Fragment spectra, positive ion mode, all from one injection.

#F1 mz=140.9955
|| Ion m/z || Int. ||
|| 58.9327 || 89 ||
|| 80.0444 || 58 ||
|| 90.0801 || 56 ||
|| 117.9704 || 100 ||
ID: Reads as inorganic or metal-containing ion. A better scan would help confirm this. Confidence 0.78. Retention time: 923 s. CE 50.

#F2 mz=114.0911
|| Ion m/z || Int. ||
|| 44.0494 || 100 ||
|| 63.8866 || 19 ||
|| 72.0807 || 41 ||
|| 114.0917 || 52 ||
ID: Ion C6H12NO+, likely [M+H]+ of C6H11NO; structure open. Confidence 0.87. The spectrum may be mixed. Retention time: 930 s. CE 50.
Candidates for C6H11NO [M+H]+, with the chance of each: 1-(2,3-dimethylaziridin-1-yl)ethanone, CC(=O)N1C(C)C1C, p=0.17; 1-(2,2-dimethylaziridin-1-yl)ethanone, CC(=O)N1CC1(C)C, p=0.08; N-acetylpyrrolidine, CC(=O)N1CCCC1, p=0.05; none of these, p=0.70
Fragment ions: 44.0494: C2H6N+ (C4H6O lost); 72.0807: C4H10N+ (C2H2O lost); 114.0917: C6H12NO+ precursor

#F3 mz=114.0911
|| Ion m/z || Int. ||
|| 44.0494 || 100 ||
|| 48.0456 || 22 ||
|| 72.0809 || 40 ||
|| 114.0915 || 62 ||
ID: Ion C6H12NO+, likely [M+H]+ of C6H11NO; structure open. Confidence 0.79. The spectrum may be mixed. Retention time: 924 s. CE 50.
Candidates for C6H11NO [M+H]+, with the chance of each: 1-(2,3-dimethylaziridin-1-yl)ethanone, CC(=O)N1C(C)C1C, p=0.18; 1-(2,2-dimethylaziridin-1-yl)ethanone, CC(=O)N1CC1(C)C, p=0.08; N-acetylpyrrolidine, CC(=O)N1CCCC1, p=0.05; none of these, p=0.69
Fragment ions: 44.0494: C2H6N+ (C4H6O lost); 72.0809: C4H10N+ (C2H2O lost); 114.0915: C6H12NO+ precursor

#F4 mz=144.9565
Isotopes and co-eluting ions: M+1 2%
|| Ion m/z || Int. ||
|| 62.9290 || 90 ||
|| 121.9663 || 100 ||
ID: Reads as inorganic or metal-containing ion. A better scan would help confirm this. Confidence 0.78. Retention time: 930 s. CE 50.

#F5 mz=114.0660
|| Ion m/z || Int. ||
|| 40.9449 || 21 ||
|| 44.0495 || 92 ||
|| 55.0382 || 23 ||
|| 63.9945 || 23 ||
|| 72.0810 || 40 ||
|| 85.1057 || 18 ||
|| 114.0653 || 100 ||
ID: Tentative composition C4H8N3O+. The spectrum may be mixed. Retention time: 927 s. CE 50.

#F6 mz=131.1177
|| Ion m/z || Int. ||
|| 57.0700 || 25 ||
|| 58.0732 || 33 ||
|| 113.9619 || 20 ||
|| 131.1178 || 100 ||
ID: Tentative composition C6H15N2O+. The spectrum may be mixed. Retention time: 924 s. CE 50.

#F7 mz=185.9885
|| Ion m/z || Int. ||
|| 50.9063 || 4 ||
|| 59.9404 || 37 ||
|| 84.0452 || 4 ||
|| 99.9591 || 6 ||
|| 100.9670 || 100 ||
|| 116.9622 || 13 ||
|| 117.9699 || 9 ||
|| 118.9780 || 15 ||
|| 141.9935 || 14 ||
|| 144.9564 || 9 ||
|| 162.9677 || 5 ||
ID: Reads as inorganic or metal-containing ion. Confidence 0.80. The spectrum may be mixed. Retention time: 926 s. CE 50.

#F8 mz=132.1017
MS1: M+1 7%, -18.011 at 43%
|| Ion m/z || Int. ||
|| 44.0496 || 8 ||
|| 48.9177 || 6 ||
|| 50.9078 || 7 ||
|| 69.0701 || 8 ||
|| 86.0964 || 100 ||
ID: Ion C6H14NO2+, likely [M+H]+ of C6H13NO2; structure open. Likely class: Carboxylic acids and derivatives. Confidence 0.80. Retention time: 927 s. CE 50.
Candidates for C6H13NO2 [M+H]+, with the chance of each: Leucine, CC(C)CC(N)C(=O)O, p=0.26; none of these, p=0.74
Fragment ions: 44.0496: C2H6N+ (C4H8O2 lost); 69.0701: C5H9+ (CH5NO2 lost); 86.0964: C5H12N+ (CH2O2 lost)

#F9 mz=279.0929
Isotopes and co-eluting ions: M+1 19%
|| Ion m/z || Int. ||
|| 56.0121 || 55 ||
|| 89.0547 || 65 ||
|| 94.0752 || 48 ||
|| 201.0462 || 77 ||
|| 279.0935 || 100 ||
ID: Tentatively Triphenylphosphine oxide, O=P(c1ccccc1)(c1ccccc1)c1ccccc1 or a related isomer (C18H15OP, [M+H]+). Retention time: 925 s. CE 50.

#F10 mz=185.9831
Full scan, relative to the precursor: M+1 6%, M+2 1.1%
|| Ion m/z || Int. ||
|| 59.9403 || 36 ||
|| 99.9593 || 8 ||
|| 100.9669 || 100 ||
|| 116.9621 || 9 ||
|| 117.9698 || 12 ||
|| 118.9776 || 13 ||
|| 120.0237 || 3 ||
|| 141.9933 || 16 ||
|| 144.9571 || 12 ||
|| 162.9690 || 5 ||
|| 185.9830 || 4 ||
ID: Reads as inorganic or metal-containing ion. Confidence 0.80. Retention time: 928 s. CE 50.

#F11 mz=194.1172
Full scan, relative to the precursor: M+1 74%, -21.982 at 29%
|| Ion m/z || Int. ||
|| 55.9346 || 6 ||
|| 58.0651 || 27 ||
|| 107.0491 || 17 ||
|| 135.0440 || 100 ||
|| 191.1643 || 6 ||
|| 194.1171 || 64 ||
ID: Neutral losses: C3H9N to 135.0440. Retention time: 930 s. CE 50.

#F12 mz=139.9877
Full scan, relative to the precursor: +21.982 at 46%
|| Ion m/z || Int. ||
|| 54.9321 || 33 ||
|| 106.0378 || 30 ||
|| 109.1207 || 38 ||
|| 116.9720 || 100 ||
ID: Reads as inorganic or metal-containing ion. A better scan would help confirm this. Confidence 0.78. Retention time: 928 s. CE 50.

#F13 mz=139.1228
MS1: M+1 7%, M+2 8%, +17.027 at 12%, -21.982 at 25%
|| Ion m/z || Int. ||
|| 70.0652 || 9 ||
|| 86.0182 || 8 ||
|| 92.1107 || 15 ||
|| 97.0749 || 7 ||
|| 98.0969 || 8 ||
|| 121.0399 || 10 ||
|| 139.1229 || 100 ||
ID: The ion is C8H15N2+. A better scan would help confirm this. Retention time: 930 s. CE 50.

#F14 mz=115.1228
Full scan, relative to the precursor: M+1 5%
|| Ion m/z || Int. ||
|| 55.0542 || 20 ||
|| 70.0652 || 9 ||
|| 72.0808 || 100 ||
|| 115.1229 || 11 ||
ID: Ion C6H15N2+, likely [M+H]+ of C6H14N2; structure open. Confidence 0.74. Retention time: 927 s. CE 50.
Candidates for C6H14N2 [M+H]+, with the chance of each: 2,4,5-trimethylimidazolidine, CC1NC(C)C(C)N1, p=0.05; 2-methyl-1,3-diazepane, CC1NCCCCN1, p=0.04; N'-ethenylbutane-1,4-diamine, C=CNCCCCN, p=0.04; 2-(aziridin-1-yl)-2-methylpropan-1-amine, CC(C)(CN)N1CC1, p=0.03; none of these, p=0.84
Fragment ions: 55.0542: C4H7+ (C2H8N2 lost); 70.0652: C4H8N+ (C2H7N lost); 72.0808: C4H10N+ (C2H5N lost); 115.1229: C6H15N2+ precursor

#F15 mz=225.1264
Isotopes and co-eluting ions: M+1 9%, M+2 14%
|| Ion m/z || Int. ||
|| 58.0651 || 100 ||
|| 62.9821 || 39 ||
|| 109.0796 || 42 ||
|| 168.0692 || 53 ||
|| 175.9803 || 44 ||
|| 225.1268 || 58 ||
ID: The ion is C8H21N2O3S+. A better scan would help confirm this. Confidence 0.97. Retention time: 931 s. CE 50.
Candidates for C8H21N2O3S [M]+, with the chance of each: 3-aminopropyl-dimethyl-(3-sulfopropyl)azanium, C[N+](C)(CCCN)CCCS(=O)(=O)O, p=0.30; none of these, p=0.70
Fragment ions: 58.0651: C3H8N+ (C5H13NO3S lost); 168.0692: C5H14NO3S+ (C3H7N lost); 225.1268: C8H21N2O3S+ precursor

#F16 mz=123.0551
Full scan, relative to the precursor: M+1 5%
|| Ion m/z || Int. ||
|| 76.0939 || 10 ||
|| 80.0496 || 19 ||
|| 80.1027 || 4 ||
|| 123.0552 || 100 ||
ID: Ion C6H7N2O+, likely [M+H]+ of C6H6N2O; structure open. Confidence 0.81. Retention time: 930 s. CE 50.
Candidates for C6H6N2O [M+H]+, with the chance of each: Nicotinamide, NC(=O)c1cccnc1, p=0.32; Isonicotinamide, NC(=O)c1ccncc1, p=0.08; 4H-pyrrolo[1,2-e][1,2,5]oxadiazine, C1=NOc2cccn2C1, p=0.06; none of these, p=0.54
Fragment ions: 80.0496: C5H6N+ (HNCO lost); 123.0552: C6H7N2O+ precursor

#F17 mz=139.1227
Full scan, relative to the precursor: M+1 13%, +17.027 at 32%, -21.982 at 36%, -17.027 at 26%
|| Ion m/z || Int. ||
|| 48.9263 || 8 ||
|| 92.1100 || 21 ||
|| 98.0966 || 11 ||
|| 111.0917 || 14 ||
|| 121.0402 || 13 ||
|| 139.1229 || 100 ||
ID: The ion is C8H15N2+. Retention time: 925 s. CE 50.

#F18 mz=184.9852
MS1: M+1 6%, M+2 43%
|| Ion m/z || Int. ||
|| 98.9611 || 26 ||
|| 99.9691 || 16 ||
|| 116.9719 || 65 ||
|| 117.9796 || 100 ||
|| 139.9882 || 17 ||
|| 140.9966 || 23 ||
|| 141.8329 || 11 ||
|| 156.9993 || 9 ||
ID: Reads as inorganic or metal-containing ion. Confidence 0.80. Retention time: 928 s. CE 50.

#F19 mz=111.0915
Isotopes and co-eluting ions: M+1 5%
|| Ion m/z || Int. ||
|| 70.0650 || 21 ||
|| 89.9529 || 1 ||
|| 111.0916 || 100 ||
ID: The ion is C6H11N2+. A better scan would help confirm this. Confidence 0.97. Retention time: 924 s. CE 50.
Fragment ions: 70.0650: C4H8N+ (C2H3N lost); 111.0916: C6H11N2+ precursor

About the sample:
Instrument: Thermo Orbitrap Exploris 240
Run type: blank
Project: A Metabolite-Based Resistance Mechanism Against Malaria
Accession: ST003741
